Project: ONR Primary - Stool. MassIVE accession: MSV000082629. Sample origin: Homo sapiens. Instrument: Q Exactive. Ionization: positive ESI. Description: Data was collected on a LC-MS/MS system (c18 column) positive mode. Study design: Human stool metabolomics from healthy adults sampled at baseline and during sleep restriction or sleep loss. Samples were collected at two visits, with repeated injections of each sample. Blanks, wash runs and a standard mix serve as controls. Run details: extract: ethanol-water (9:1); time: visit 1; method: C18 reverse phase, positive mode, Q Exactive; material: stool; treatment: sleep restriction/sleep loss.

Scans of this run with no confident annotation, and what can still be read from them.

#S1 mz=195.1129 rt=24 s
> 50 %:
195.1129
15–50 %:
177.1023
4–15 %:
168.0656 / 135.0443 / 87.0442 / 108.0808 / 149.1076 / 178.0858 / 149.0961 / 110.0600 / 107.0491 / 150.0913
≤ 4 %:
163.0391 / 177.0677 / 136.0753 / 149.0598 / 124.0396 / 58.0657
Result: Precursor loses NH3 to 178.0858, H2O to 177.1023, CH3NO to 150.0913. Best ion formula, uncertain: C10H15N2O2+. Possibly formed in the source.

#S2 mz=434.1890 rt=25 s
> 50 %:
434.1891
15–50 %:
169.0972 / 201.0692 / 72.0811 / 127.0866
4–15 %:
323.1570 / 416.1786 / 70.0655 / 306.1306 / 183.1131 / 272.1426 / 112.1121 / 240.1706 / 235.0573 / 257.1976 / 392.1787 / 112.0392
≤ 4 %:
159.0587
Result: Precursor loses H2O to 416.1786, C2H2O to 392.1787. Ion C17H32N5O4S2+, likely [M+H]+ of C17H31N5O4S2; structure open.

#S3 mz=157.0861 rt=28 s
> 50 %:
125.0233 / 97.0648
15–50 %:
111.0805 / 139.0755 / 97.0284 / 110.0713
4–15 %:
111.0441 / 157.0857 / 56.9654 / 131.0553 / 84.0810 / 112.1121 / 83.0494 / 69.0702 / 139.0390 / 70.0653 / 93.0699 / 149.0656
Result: Precursor loses H2O to 139.0755, CH2O2 to 111.0805, C2H6O to 111.0441, C2H4O2 to 97.0648. Small ions: 111.0805 C7H11O+, 111.0441 C6H7O2+, 110.0713 C5H8N3+, 97.0648 C6H9O+, 97.0284 C5H5O2+. Commonly read as 110.0713 (histidine immonium), though other structures fit. No formula scored well. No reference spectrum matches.

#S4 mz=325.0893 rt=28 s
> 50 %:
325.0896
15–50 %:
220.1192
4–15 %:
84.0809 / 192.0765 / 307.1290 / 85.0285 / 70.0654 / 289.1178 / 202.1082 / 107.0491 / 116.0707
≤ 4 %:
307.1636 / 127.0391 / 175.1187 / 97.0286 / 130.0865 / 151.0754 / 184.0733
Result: Small ions: 116.0707 C5H10NO2+, 107.0491 C7H7O+, 85.0285 C4H5O2+, 84.0809 C5H10N+, 70.0654 C4H8N+. Commonly read as 84.0809 (lysine or pipecolate immonium), 70.0654 (proline immonium), though other structures fit. No formula scored well. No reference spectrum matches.

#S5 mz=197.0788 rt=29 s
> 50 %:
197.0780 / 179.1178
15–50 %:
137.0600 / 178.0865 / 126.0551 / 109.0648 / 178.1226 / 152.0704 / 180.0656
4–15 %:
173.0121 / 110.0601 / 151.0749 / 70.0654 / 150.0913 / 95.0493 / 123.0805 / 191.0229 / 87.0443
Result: Small ions: 152.0704 C8H10NO2+, 126.0551 C6H8NO2+, 87.0443 C4H7O2+. No formula scored well. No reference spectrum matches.

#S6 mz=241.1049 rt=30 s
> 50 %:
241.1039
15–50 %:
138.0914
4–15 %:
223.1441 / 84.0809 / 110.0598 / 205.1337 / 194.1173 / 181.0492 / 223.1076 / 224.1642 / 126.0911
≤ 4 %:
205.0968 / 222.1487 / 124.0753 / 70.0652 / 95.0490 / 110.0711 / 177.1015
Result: Small ions: 138.0914 C8H12NO+, 110.0711 C5H8N3+, 95.0490 C6H7O+, 84.0809 C5H10N+, 70.0652 C4H8N+. Commonly read as 84.0809 (lysine or pipecolate immonium), though other structures fit. No formula scored well. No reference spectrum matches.

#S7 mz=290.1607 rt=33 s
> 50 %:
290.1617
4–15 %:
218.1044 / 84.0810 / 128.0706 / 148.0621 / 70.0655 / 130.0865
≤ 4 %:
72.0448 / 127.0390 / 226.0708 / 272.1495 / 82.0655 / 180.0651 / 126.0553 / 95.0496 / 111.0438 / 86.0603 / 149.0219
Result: Precursor loses H2O to 272.1495. Best ion formula, uncertain: C14H20N5O2+.

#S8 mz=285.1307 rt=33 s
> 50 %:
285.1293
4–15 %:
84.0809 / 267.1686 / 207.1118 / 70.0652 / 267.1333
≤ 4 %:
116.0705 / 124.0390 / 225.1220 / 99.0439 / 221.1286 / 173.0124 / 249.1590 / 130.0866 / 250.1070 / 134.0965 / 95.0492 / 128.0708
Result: Small ions: 130.0866 C6H12NO2+, 116.0705 C5H10NO2+, 99.0439 C5H7O2+, 84.0809 C5H10N+, 70.0652 C4H8N+. Commonly read as 84.0809 (lysine or pipecolate immonium), 70.0652 (proline immonium), though other structures fit. No formula scored well. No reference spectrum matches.

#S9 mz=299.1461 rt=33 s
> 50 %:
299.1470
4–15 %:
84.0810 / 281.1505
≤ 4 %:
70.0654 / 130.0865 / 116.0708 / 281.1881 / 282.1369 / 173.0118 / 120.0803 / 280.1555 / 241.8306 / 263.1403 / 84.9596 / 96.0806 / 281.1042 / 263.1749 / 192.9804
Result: Small ions: 130.0865 C6H12NO2+, 120.0803 C8H10N+, 116.0708 C5H10NO2+, 84.0810 C5H10N+, 70.0654 C4H8N+. Commonly read as 120.0803 (phenylalanine immonium), 84.0810 (lysine or pipecolate immonium), 70.0654 (proline immonium), though other structures fit. No formula scored well. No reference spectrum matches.

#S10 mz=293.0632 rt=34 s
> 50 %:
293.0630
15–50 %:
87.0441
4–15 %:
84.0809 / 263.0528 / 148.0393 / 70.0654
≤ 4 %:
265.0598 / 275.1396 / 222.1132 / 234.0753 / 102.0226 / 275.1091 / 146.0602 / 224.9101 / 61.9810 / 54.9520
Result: Precursor loses CH2O to 263.0528. Small ions: 87.0441 C4H7O2+, 84.0809 C5H10N+, 70.0654 C4H8N+. Commonly read as 84.0809 (lysine or pipecolate immonium), 70.0654 (proline immonium), though other structures fit. No formula scored well. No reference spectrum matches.

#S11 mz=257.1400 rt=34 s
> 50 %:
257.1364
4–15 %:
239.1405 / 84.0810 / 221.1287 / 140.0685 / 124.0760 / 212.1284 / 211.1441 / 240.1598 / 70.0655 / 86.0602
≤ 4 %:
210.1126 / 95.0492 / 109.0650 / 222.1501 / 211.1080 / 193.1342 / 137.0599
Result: Small ions: 124.0760 C7H10NO+, 95.0492 C6H7O+, 86.0602 C4H8NO+, 84.0810 C5H10N+, 70.0655 C4H8N+. Commonly read as 84.0810 (lysine or pipecolate immonium), 70.0655 (proline immonium), though other structures fit. No formula scored well. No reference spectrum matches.

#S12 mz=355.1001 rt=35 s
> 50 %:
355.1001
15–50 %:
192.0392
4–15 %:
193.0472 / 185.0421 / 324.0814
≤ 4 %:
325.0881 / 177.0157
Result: Precursor loses C6H10O5 to 193.0472. Assigned ions: 193.0472 C8H10NaO4+, 185.0421 C6H10NaO5+. [M+Na]+ of C14H20O9; a weak lead is Leonuriside A, COc1cc(O)cc(OC)c1OC1OC(CO)C(O)C(O)C1O or something close to it. Likely class: Organooxygen compounds.
Possible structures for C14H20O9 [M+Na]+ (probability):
Leonuriside A, COc1cc(O)cc(OC)c1OC1OC(CO)C(O)C(O)C1O: 0.32
Koaburaside, COc1cc(OC2OC(CO)C(O)C(O)C2O)cc(OC)c1O: 0.16
not listed: 0.52

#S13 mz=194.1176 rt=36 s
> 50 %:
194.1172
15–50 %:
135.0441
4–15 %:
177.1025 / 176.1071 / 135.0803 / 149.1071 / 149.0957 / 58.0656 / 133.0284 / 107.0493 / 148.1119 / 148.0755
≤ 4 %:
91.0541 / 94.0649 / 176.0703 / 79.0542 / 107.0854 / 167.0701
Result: Precursor loses H2O to 176.1071, CH2O2 to 148.1119, C2H6O to 148.0755, C3H9N to 135.0441. Assigned ions: 176.1071 C11H14NO+, 135.0441 C8H7O2+, 58.0656 C3H8N+. Ion C11H16NO2+, likely [M+H]+ of C11H15NO2; structure open.

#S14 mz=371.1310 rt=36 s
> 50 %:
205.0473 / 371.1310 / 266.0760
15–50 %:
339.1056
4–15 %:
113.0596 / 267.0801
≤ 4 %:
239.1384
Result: Precursor loses CH4O to 339.1056. Small ions: 113.0596 C6H9O2+. No formula scored well. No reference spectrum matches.

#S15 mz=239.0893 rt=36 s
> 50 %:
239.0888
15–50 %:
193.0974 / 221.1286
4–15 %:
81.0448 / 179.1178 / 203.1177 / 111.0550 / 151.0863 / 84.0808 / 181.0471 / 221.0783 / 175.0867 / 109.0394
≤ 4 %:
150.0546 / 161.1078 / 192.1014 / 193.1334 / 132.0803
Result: Precursor loses H2O to 221.0783. Small ions: 132.0803 C9H10N+, 111.0550 C5H7N2O+, 109.0394 C5H5N2O+, 84.0808 C5H10N+, 81.0448 C4H5N2+. No formula scored well. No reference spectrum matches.

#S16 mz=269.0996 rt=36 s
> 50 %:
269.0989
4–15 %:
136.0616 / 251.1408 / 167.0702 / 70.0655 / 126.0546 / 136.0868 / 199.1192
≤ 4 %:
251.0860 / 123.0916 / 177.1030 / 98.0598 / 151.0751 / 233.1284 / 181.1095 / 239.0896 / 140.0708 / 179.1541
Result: Precursor loses CH2O to 239.0896. Small ions: 140.0708 C7H10NO2+, 136.0868 C7H10N3+, 98.0598 C5H8NO+, 70.0655 C4H8N+. Commonly read as 70.0655 (proline immonium), though other structures fit. No formula scored well. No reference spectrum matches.

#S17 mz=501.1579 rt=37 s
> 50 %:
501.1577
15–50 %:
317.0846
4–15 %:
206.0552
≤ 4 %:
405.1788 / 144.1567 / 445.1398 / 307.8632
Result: [M+Na]+ of C20H30O13; a weak lead is COc1cc(OC2OC(COC3OCC(O)C(O)C3O)C(O)C(O)C2O)cc(OC)c1OC or something close to it.
Possible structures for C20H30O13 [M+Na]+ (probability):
Kelampayoside A, COc1cc(OC2OC(COC3OCC(O)(CO)C3O)C(O)C(O)C2O)cc(OC)c1OC: 0.30
COc1cc(OC2OC(COC3OCC(O)C(O)C3O)C(O)C(O)C2O)cc(OC)c1OC: 0.11
COc1cc(OC2OC(CO)C(O)C(O)C2OC2OCC(O)C(O)C2O)cc(OC)c1OC: 0.04
not listed: 0.55

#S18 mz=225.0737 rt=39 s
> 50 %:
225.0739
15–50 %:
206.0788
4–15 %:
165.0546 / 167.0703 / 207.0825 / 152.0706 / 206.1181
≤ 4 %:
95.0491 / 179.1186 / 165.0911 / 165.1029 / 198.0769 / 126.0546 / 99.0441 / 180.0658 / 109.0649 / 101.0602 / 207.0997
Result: Best ion formula, uncertain: C9H14NaO5+. Another ion of the same compound would help confirm this.

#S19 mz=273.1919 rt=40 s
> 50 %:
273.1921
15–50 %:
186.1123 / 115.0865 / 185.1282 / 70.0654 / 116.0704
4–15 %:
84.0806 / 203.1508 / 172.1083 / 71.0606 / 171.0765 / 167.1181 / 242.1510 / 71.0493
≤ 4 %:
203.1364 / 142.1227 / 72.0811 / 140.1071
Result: Precursor loses CH5N to 242.1510. Ion C12H25N4O3+, likely [M+H]+ of C12H24N4O3; structure open.
Possible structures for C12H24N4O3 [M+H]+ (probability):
CCCC(=O)NC(CCCNC(=NC)NC)C(=O)O: 0.48
not listed: 0.52

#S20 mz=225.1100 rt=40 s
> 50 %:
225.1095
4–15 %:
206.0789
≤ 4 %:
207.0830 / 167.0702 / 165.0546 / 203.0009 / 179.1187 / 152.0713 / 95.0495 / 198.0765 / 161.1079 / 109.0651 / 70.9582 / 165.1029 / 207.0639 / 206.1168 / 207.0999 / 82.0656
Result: Best ion formula, uncertain: C10H18NaO4+. This spectrum alone may not be enough to confirm it.

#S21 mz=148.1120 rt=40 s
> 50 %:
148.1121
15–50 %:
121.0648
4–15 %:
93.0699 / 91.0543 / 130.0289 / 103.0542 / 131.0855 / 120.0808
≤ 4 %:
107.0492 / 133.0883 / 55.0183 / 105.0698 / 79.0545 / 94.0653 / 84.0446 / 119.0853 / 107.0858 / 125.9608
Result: Precursor loses NH3 to 131.0855, C2H4 to 120.0808, C2H7N to 103.0542. Best ion formula, uncertain: C10H14N+. Possibly formed in the source.

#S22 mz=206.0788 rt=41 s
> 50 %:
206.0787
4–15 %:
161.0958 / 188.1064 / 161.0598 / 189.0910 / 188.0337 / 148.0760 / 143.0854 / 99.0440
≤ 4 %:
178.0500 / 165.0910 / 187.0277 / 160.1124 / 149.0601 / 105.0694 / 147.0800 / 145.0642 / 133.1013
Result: Ion formula C9H13NNaO3+; adduct and structure open. Another ion of the same compound would help confirm this.

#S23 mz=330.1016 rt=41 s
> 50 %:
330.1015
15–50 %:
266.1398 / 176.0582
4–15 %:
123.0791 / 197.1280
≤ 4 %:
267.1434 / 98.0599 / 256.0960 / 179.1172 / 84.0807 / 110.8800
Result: Small ions: 98.0599 C5H8NO+. No formula scored well. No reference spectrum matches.

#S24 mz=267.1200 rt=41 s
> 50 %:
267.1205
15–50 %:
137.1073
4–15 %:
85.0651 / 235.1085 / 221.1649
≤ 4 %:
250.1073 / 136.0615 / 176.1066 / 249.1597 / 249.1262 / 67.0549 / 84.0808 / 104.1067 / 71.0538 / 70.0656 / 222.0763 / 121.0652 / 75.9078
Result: Small ions: 137.1073 C8H13N2+, 104.1067 C5H14NO+, 85.0651 C5H9O+, 84.0808 C5H10N+, 67.0549 C5H7+. No formula scored well. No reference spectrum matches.

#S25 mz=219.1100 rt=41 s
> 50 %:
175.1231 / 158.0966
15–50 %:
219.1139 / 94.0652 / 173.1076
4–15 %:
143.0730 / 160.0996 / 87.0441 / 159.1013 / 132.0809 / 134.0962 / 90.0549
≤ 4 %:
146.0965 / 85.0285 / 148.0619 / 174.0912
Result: Ion C12H15N2O2+, likely [M+H]+ of C12H14N2O2; structure open.
